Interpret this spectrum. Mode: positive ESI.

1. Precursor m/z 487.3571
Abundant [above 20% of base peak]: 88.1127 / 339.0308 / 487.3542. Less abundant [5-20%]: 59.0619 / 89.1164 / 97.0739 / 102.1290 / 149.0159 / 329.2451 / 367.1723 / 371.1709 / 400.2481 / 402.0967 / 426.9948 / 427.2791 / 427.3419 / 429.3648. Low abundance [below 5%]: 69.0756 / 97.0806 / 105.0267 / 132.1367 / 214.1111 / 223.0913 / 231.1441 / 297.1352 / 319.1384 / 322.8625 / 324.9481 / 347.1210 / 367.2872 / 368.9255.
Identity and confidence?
Small ions: 102.1290 C6H16N+, 88.1127 C5H14N+. No formula scored well. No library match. It comes off at 11.8 min.

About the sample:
Organism or sample type: Rattus norvegicus
Sample: strain: low capacity runner (LCR); treatment: untrained control; material: plasma; sex: Male; method: RP LC-QTOF; time: 14 week of age
Title: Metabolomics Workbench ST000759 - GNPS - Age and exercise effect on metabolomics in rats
